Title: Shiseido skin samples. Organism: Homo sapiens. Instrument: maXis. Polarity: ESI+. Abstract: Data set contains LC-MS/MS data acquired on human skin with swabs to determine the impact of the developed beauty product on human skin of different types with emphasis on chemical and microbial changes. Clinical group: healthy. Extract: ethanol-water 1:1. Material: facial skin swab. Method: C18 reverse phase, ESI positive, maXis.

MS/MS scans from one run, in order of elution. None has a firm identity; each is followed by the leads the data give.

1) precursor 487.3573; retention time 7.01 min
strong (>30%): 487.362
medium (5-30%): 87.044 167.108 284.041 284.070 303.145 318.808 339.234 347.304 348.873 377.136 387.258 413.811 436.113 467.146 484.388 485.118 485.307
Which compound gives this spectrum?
Ion formula probably C25H52NaO7+. This ion alone may not settle the call. Much of the strong signal is not assigned to this ion.

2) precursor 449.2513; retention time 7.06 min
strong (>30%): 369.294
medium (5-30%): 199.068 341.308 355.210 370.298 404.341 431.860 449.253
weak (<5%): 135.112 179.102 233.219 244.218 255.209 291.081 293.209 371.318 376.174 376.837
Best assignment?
Likely 2-[2-(2-tetradecoxyethoxy)ethoxy]ethyl hydrogen sulfate, CCCCCCCCCCCCCCOCCOCCOCCOS(=O)(=O)O or a close isomer (C20H42O7S, [M+Na]+). Class: Organic sulfuric acids and derivatives. A better scan would help confirm this.
Structure candidates for C20H42O7S [M+Na]+, most likely first: 74% 2-[2-(2-tetradecoxyethoxy)ethoxy]ethyl hydrogen sulfate, CCCCCCCCCCCCCCOCCOCCOCCOS(=O)(=O)O; 26% none of these
Peak assignments: 449.253 C20H42NaO7S+ precursor; 369.294 C20H42NaO4+ (loss of SO3)

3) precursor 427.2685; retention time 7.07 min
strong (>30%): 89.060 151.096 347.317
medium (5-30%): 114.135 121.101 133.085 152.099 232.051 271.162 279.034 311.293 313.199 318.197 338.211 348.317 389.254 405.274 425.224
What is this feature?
[M+H]+ of C20H42O7S; a weak lead is 2-[2-(2-tetradecoxyethoxy)ethoxy]ethyl hydrogen sulfate, CCCCCCCCCCCCCCOCCOCCOCCOS(=O)(=O)O or something close to it. Class: Organic sulfuric acids and derivatives. A better scan would help confirm this.
Structure candidates for C20H42O7S [M+H]+, most likely first: 56% 2-[2-(2-tetradecoxyethoxy)ethoxy]ethyl hydrogen sulfate, CCCCCCCCCCCCCCOCCOCCOCCOS(=O)(=O)O; 44% none of these
Peak assignments: 347.317 C20H43O4+ (loss of SO3); 313.199 C17H29O5+ (loss of C3H14O2S); 151.096 C6H15O4+; 133.085 C6H13O3+; 121.101 C9H13+; 89.060 C4H9O2+

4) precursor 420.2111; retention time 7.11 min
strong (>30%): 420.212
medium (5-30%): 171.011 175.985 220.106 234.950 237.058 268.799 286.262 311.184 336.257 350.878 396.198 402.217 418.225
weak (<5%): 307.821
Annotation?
Ion formula probably C24H31NNaO4+. This ion alone may not settle the call. Much of the strong signal is not assigned to this ion.

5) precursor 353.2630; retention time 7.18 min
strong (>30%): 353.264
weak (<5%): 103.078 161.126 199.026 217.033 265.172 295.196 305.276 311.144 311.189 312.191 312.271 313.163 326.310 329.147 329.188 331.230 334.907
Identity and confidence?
Ion formula probably C19H38NaO4+. This ion alone may not settle the call.

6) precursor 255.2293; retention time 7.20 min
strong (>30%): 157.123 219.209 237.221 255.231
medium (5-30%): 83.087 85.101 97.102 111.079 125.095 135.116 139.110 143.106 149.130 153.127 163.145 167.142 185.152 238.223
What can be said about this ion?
Ion formula probably C16H31O2+.
Peak assignments: 255.231 C16H31O2+ precursor; 237.221 C16H29O+ (loss of H2O); 219.209 C16H27+ (loss of 2 H2O); 185.152 C11H21O2+ (loss of C5H10); 167.142 C11H19O+ (loss of C5H12O); 157.123 C9H17O2+ (loss of C7H14); 153.127 C10H17O+ (loss of C6H14O); 143.106 C8H15O2+ (loss of C8H16); 139.110 C9H15O+ (loss of C7H16O); 135.116 C10H15+ (loss of C6H16O2); 125.095 C8H13O+ (loss of C8H18O); 111.079 C7H11O+ (loss of C9H20O); 97.102 C7H13+ (loss of C9H18O2); 85.101 C6H13+ (loss of C10H18O2); 83.087 C6H11+ (loss of C10H20O2)

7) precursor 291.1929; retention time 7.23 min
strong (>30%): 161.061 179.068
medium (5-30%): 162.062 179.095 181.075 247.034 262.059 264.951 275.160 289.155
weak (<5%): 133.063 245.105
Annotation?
Ion formula C18H27O3+; adduct and structure open. A better scan would help confirm this. Much of the strong signal is not assigned to this ion.

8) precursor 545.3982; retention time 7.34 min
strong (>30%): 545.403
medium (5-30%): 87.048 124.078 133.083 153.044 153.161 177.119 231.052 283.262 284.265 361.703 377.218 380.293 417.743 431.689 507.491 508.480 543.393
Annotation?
Ion formula probably C28H58NaO8+. This ion alone may not settle the call.

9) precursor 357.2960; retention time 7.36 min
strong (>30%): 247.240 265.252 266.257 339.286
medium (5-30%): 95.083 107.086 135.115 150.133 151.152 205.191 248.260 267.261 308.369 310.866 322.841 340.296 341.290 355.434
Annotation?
Likely formula C21H40O4 ([M+H]+, ion C21H41O4+). A better scan would help confirm this.
Peak assignments: 339.286 C21H39O3+ (loss of H2O); 265.252 C18H33O+ (loss of C3H8O3); 247.240 C18H31+ (loss of C3H10O4); 107.086 C8H11+

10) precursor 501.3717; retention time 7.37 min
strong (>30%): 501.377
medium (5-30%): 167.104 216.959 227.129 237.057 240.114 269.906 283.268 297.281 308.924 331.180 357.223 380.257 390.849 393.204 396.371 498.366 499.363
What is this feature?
Ion formula probably C26H54NaO7+. This ion alone may not settle the call.

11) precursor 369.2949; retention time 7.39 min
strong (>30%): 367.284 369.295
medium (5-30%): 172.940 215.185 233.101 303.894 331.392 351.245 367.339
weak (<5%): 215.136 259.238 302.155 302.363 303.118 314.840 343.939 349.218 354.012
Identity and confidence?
Ion formula probably C20H42NaO4+. This ion alone may not settle the call.

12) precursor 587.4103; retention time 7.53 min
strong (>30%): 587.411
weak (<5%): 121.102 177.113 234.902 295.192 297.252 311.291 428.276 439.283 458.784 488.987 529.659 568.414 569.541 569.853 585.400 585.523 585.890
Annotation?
Ion formula probably C30H60NaO9+. This ion alone may not settle the call.

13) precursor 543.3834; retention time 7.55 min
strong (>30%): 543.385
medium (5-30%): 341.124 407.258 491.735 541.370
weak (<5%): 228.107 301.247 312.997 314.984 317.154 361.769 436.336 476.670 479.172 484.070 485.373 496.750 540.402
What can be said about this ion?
Ion formula probably C28H56NaO8+. This ion alone may not settle the call.

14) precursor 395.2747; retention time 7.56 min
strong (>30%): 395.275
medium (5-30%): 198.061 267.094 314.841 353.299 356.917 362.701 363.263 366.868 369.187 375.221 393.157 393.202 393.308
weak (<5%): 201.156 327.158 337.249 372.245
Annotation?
Ion formula C21H40NaO5+; adduct and structure open. This ion alone may not settle the call.

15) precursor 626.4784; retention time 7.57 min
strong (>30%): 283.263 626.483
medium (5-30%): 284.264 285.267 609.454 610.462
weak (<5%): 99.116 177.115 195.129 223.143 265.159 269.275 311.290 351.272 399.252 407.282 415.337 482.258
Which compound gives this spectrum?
Likely CCCCCCCCCCCCCCCC(=O)OCCOCCOCCOCCOCCOCCOCCOCCO or a close isomer (C32H64O10, [M+NH4]+).
Structure candidates for C32H64O10 [M+NH4]+, most likely first: 72% CCCCCCCCCCCCCCCC(=O)OCCOCCOCCOCCOCCOCCOCCOCCO; 28% none of these
Peak assignments: 626.483 C32H68NO10+ precursor; 609.454 C32H65O10+ (loss of NH3); 283.263 C18H35O2+

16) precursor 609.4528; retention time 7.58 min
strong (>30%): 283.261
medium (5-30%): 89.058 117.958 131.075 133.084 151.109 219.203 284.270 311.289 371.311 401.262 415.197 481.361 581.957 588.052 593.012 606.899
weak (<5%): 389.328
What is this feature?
[M+H]+ of C32H64O10; a weak lead is CCCCCCCCCCCCCCCC(=O)OCCOCCOCCOCCOCCOCCOCCOCCO or something close to it. A better scan would help confirm this.
Structure candidates for C32H64O10 [M+H]+, most likely first: 62% CCCCCCCCCCCCCCCC(=O)OCCOCCOCCOCCOCCOCCOCCOCCO; 38% none of these
Peak assignments: 389.328 C22H45O5+; 283.261 C18H35O2+; 89.058 C4H9O2+

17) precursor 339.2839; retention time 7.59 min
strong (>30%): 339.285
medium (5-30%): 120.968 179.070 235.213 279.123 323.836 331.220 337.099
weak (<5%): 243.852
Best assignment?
Ion formula probably C19H40NaO3+. This ion alone may not settle the call.

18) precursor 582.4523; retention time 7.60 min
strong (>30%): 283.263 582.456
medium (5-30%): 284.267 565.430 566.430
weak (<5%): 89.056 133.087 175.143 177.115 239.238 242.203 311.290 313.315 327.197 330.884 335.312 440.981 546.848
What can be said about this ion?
Ion formula probably C30H64NO9+. This ion alone may not settle the call.
Peak assignments: 582.456 C30H64NO9+ precursor; 566.430 C29H60NO9+ (loss of CH4); 565.430 C30H61O9+ (loss of NH3); 283.263 C18H35O2+

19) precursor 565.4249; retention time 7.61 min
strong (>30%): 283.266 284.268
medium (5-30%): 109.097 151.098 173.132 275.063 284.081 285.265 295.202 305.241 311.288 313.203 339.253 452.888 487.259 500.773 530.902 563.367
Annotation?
Ion formula probably C30H61O9+. A better scan would help confirm this.

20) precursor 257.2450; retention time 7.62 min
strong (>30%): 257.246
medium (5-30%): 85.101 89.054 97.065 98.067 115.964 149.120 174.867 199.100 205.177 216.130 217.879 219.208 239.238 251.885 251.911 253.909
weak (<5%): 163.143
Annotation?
Ion formula probably C16H33O2+. A better scan would help confirm this.

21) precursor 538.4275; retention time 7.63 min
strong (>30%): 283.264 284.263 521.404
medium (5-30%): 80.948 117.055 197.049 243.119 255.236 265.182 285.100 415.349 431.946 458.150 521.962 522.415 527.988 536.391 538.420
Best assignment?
Ion formula C28H60NO8+; adduct and structure open. A better scan would help confirm this.

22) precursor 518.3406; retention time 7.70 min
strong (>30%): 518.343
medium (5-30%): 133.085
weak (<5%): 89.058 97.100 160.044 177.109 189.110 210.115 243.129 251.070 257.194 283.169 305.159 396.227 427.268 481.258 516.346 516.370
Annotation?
Fragments with one fitting formula: 97.100 C7H13+, 89.058 C4H9O2+. Often a marker: 89.058 (polyethylene glycol unit); isomers are possible.

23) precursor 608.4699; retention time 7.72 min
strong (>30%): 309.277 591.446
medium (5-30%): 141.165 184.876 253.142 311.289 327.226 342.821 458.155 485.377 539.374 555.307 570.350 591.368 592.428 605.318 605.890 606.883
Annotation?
Ion formula probably C32H66NO9+. A better scan would help confirm this. Much of the strong signal is not assigned to this ion.

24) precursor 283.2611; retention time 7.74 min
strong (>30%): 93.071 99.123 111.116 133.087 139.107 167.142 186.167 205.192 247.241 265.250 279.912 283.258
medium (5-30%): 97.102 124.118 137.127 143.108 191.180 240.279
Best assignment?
Precursor loses H2O to 265.250, 2 H2O to 247.241. Fragments with one fitting formula: 111.116 C8H15+, 97.102 C7H13+.

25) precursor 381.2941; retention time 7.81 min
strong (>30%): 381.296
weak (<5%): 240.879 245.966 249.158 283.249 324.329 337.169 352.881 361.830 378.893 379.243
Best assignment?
Ion formula C21H42NaO4+; adduct and structure open. This ion alone may not settle the call.
